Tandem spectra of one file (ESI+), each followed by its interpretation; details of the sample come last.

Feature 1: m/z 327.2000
[73.0286,18] [C3H5O2+]
[87.0441,10] [C4H7O2+]
[89.0597,100] [C4H9O2+ (*CCOCCO)]
[107.0703,2]
[133.0859,59]
[177.1122,12] [C8H17O4+ (*CCOCCOCCOCCO)]
[195.1233,2]
[283.1747,17] [C12H27O7+ (C2H4O lost)]
[327.1999,3] [C14H31O8+ (precursor)]
Result: Likely heptaethylene glycol, OCCOCCOCCOCCOCCOCCOCCO (C14H30O8, [M+H]+). Class: Organooxygen compounds. Eluted at 0.3 min.
Chance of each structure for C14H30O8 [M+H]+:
- heptaethylene glycol, OCCOCCOCCOCCOCCOCCOCCO, p=0.74
- other, p=0.26

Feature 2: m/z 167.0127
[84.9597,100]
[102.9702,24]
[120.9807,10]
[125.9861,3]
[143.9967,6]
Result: Reads as inorganic or metal-containing ion. Eluted at 0.3 min.

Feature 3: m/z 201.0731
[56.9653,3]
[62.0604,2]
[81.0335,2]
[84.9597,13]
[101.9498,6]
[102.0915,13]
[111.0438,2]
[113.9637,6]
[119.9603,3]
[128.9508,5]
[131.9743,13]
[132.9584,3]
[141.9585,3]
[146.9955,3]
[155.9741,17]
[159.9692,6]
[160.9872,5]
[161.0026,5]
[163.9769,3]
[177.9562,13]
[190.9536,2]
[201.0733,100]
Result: Reads as inorganic or metal-containing ion. A better scan would help confirm this. Eluted at 0.3 min.

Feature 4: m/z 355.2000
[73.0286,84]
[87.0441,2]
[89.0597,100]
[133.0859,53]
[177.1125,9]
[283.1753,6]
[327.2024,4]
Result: Formula candidates: C17H33NaO4P+ 0.17. Low-mass fragments fit 89.0597 C4H9O2+, 73.0286 C3H5O2+. Commonly read as 89.0597 (polyethylene glycol unit), though other structures fit. Eluted at 0.3 min.

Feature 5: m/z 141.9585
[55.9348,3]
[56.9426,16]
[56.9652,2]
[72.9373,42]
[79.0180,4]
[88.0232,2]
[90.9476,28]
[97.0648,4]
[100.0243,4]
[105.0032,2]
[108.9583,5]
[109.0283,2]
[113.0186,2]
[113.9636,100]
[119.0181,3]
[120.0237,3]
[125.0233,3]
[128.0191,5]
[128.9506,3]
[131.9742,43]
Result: Reads as inorganic or metal-containing ion. Eluted at 0.3 min.

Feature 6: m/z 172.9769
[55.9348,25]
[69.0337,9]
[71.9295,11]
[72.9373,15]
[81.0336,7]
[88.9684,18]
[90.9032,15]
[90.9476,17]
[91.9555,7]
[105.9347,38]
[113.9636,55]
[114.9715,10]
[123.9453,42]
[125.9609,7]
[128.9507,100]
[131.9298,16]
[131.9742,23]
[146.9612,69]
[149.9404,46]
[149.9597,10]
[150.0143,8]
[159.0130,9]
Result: Reads as inorganic or metal-containing ion. Eluted at 0.3 min.

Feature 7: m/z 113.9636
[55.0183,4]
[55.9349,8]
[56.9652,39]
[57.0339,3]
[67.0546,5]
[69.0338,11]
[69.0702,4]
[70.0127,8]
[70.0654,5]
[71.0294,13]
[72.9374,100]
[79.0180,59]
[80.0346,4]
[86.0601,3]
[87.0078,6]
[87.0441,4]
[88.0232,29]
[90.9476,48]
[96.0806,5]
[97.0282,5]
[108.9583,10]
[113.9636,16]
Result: Reads as iron adduct ion (FeC2H4NO+). A better scan would help confirm this. Eluted at 0.3 min.

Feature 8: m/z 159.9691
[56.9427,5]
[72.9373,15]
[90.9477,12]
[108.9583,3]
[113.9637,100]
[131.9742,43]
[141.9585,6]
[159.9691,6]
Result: Reads as inorganic or metal-containing ion. Eluted at 0.3 min.

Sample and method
MS platform: Q Exactive
Study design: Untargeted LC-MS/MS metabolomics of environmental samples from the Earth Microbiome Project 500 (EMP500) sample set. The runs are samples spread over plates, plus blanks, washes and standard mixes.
Run details: run type: blank; method: C18 reversed-phase UHPLC, Q Exactive, positive mode
Study: EMP 500 Metabolomics
Keywords: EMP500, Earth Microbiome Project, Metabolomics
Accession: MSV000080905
